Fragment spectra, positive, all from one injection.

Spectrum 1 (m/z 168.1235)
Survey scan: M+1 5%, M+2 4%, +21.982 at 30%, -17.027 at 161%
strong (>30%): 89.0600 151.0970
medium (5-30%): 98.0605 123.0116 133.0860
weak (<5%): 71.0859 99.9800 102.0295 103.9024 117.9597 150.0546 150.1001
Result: [M+NH4]+ of C6H14O4; a weak lead is Triethylene glycol, OCCOCCOCCO or something close to it. Likely class: Organooxygen compounds. Estimated probability 0.52. RT 20.2 min. CE 40.
Annotated peaks: 89.0600 C4H9O2+; 133.0860 C6H13O3+; 151.0970 C6H15O4+
Candidates for C6H14O4 [M+NH4]+, with the chance of each: 0.49 Triethylene glycol, OCCOCCOCCO; 0.51 something else

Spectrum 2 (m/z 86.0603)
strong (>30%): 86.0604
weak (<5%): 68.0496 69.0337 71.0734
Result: [M+H]+ of C4H7NO; best candidate, uncertain: 2-Pyrrolidinone, OC1=NCCC1. A better scan would help confirm this. Estimated probability 0.62. RT 20.3 min. CE 40.
Annotated peaks: 68.0496 C4H6N+; 69.0337 C4H5O+; 86.0604 C4H8NO+ (precursor)
Candidates, with the chance of each: 0.62 2-Pyrrolidinone, OC1=NCCC1 as [M+H]+; 0.05 gamma-Aminobutyric acid, NCCCC(=O)O as [M+H-H2O]+; 0.33 something else

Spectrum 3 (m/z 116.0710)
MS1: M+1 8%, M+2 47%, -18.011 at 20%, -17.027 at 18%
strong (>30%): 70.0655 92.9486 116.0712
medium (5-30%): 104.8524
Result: Ion C5H10NO2+, likely [M+H]+ of C5H9NO2; structure open. Likely class: Carboxylic acids and derivatives. Estimated probability 0.71. RT 20.3 min. CE 40.
Annotated peaks: 70.0655 C4H8N+; 116.0712 C5H10NO2+ (precursor)
Candidates for C5H9NO2 [M+H]+, with the chance of each: 0.36 Proline, O=C(O)C1CCCN1; 0.04 Allylglycine, C=CCC(N)C(=O)O; 0.60 something else

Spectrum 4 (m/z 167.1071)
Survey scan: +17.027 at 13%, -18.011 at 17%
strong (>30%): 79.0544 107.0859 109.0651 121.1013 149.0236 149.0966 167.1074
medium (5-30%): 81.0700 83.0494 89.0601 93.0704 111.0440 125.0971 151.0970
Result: Composition C10H15O2+; not identified further. Estimated probability 1.00. RT 20.3 min. CE 40.
Annotated peaks: 79.0544 C6H7+; 81.0700 C6H9+; 83.0494 C5H7O+; 93.0704 C7H9+; 107.0859 C8H11+; 109.0651 C7H9O+; 111.0440 C6H7O2+; 121.1013 C9H13+; 125.0971 C8H13O+; 149.0966 C10H13O+; 167.1074 C10H15O2+ (precursor)

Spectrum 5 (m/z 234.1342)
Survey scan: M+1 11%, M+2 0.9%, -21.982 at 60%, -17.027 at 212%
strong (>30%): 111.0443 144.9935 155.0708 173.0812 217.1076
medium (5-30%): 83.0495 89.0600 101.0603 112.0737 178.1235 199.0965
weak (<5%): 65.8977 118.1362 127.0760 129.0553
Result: Likely Lactone G (AA-DEG), O=C1CCCCC(=O)OCCOCCO1 or a close isomer (C10H16O5, [M+NH4]+). Estimated probability 0.76. RT 20.3 min. CE 40.
Annotated peaks: 83.0495 C5H7O+; 89.0600 C4H9O2+; 101.0603 C5H9O2+; 111.0443 C6H7O2+; 129.0553 C6H9O3+; 155.0708 C8H11O3+; 173.0812 C8H13O4+; 199.0965 C10H15O4+; 217.1076 C10H17O5+
Candidates for C10H16O5 [M+NH4]+, with the chance of each: 0.39 Lactone G (AA-DEG), O=C1CCCCC(=O)OCCOCCO1; 0.03 9,10-dimethyl-1,4,7-trioxacycloundecane-8,11-dione, CC1C(=O)OCCOCCOC(=O)C1C; 0.58 something else

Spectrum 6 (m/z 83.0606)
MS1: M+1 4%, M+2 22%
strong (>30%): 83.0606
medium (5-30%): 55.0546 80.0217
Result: Composition C4H7N2+; not identified further. A better scan would help confirm this. RT 20.3 min. CE 40.

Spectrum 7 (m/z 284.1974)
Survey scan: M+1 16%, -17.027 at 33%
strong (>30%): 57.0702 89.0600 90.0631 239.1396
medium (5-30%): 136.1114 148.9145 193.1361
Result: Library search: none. Tentative formulas, best first: C14H26N3O3+, score 0.48. Neutral losses: C2H7N to 239.1396. Small ions: 89.0600 C4H9O2+, 57.0702 C4H9+. Commonly read as 89.0600 (polyethylene glycol unit), though other structures fit. RT 20.3 min. CE 40.

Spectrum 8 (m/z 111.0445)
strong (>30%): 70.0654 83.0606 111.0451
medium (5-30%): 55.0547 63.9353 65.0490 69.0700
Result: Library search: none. No confident formula. Small ions: 55.0547 C4H7+. The spectrum may be mixed. RT 20.3 min. CE 40.

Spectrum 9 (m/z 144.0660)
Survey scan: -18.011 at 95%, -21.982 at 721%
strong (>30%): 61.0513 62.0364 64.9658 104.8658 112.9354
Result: Composition C6H10NO3+; not identified further. RT 20.3 min. CE 40.

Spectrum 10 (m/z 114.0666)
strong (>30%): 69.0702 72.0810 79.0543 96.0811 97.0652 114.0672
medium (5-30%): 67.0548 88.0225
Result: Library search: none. No confident formula. Small ions: 97.0652 C6H9O+, 69.0702 C5H9+, 67.0548 C5H7+. The spectrum may be mixed. RT 20.3 min. CE 40.

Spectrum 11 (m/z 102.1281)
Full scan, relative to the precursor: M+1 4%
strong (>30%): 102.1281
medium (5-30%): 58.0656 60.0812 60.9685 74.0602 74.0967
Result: Composition C6H16N+; not identified further. Likely class: Organonitrogen compounds. Estimated probability 1.00. RT 20.3 min. CE 40.
Annotated peaks: 58.0656 C3H8N+; 60.0812 C3H10N+; 74.0967 C4H12N+; 102.1281 C6H16N+ (precursor)

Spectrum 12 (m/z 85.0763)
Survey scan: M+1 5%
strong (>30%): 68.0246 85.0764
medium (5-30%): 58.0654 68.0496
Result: Composition C4H9N2+; not identified further. May be an in-source fragment. RT 20.3 min. CE 40.

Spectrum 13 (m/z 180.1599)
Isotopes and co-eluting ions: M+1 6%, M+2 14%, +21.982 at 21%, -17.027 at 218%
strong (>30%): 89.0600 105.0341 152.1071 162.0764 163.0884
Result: Best ion formula, uncertain: C8H22NO3+. RT 20.3 min. CE 40.

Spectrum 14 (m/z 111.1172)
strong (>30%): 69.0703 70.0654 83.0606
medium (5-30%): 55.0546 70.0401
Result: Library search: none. No confident formula. Neutral losses: C3H6 to 69.0703. Small ions: 69.0703 C5H9+, 55.0546 C4H7+. The spectrum may be mixed. RT 20.3 min. CE 40.

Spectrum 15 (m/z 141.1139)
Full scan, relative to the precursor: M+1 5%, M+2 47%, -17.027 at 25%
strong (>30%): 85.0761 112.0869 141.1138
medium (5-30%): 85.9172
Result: [M+H]+ of C6H12N4; best candidate, uncertain: Methenamine, C1N2CN3CN1CN(C2)C3. Estimated probability 0.66. RT 20.3 min. CE 40.
Annotated peaks: 85.0761 C4H9N2+; 112.0869 C5H10N3+; 141.1138 C6H13N4+ (precursor)
Candidates for C6H12N4 [M+H]+, with the chance of each: 0.66 Methenamine, C1N2CN3CN1CN(C2)C3; 0.04 1,3,5,7-tetrazatricyclo[5.1.1.13,5]decane, C1N2CN1CN1CN(C1)C2; 0.03 N=C1C(N)CN2CCCN12; 0.27 something else

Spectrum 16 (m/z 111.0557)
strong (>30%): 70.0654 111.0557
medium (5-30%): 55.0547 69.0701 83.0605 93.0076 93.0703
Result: Ion C5H7N2O+, likely [M+H]+ of C5H6N2O; structure open. The spectrum may be mixed. RT 20.3 min. CE 40.

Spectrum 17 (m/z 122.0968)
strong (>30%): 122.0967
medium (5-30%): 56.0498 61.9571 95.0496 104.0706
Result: Ion C8H12N+, likely [M+H]+ of C8H11N; structure open. The spectrum may be mixed. RT 20.3 min. CE 40.

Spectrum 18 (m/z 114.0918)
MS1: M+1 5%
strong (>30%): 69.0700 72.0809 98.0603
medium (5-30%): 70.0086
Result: Composition C6H12NO+; not identified further. Estimated probability 1.00. RT 20.3 min. CE 40.
Annotated peaks: 69.0700 C5H9+; 72.0809 C4H10N+; 98.0603 C5H8NO+
Candidates, with the chance of each: 0.30 Norleucine, CCCCC(N)C(=O)O as [M+H-H2O]+; 0.05 1-(2,3-dimethylaziridin-1-yl)ethanone, CC(=O)N1C(C)C1C as [M+H]+; 0.04 N-acetylpyrrolidine, CC(=O)N1CCCC1 as [M+H]+; 0.61 something else

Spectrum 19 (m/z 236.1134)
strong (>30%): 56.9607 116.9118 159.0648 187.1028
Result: Composition C9H18NO6+; not identified further. A better scan would help confirm this. RT 20.3 min. CE 40.

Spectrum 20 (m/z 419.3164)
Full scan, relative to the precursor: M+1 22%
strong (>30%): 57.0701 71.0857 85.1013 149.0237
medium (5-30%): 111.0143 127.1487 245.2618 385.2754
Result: Ion C26H43O4+, likely [M+H]+ of C26H42O4; structure open. Likely class: Benzene and substituted derivatives. Estimated probability 0.98. RT 20.3 min. CE 40.
Annotated peaks: 57.0701 C4H9+; 71.0857 C5H11+; 85.1013 C6H13+; 127.1487 C9H19+; 149.0237 C8H5O3+; 385.2754 C25H37O3+
Candidates for C26H42O4 [M+H]+, with the chance of each: 0.30 Diisononyl phthalate, CC(C)CCCCCCOC(=O)c1ccccc1C(=O)OCCCCCCC(C)C; 0.05 Bis(3,5,5-trimethylhexyl) phthalate, CC(CCOC(=O)c1ccccc1C(=O)OCCC(C)CC(C)(C)C)CC(C)(C)C; 0.03 bis(2,4-dimethylheptyl) benzene-1,2-dicarboxylate, CCCC(C)CC(C)COC(=O)c1ccccc1C(=O)OCC(C)CC(C)CCC; 0.62 something else

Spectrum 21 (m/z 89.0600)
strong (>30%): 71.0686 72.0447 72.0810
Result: Best ion formula, uncertain: C4H9O2+. May be an in-source fragment. The spectrum may be mixed. RT 20.3 min. CE 40.

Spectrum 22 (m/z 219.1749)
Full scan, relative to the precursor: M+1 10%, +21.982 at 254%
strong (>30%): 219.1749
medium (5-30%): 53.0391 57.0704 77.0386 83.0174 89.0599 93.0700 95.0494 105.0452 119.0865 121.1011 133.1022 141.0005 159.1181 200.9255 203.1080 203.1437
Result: Composition C15H23O+; not identified further. Estimated probability 0.98. RT 20.3 min. CE 40.
Annotated peaks: 53.0391 C4H5+; 57.0704 C4H9+; 77.0386 C6H5+; 93.0700 C7H9+; 95.0494 C6H7O+; 119.0865 C9H11+; 121.1011 C9H13+; 133.1022 C10H13+; 159.1181 C12H15+; 203.1437 C14H19O+; 219.1749 C15H23O+ (precursor)
Candidates for C15H24O2 [M+H-H2O]+, with the chance of each: 0.30 3,5-Di-tert-butyl-4-hydroxybenzyl alcohol, CC(C)(C)c1cc(CO)cc(C(C)(C)C)c1O; 0.70 something else

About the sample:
MS platform: Thermo Q Exactive HF-X Orbitrap
This injection: run type: pooled QC; method: positive ion data-dependent MS/MS; material: Blood (serum); chromatography: HILIC; SeQuant ZIC- pHILIC (150 x 2.1mm,5um)
Study: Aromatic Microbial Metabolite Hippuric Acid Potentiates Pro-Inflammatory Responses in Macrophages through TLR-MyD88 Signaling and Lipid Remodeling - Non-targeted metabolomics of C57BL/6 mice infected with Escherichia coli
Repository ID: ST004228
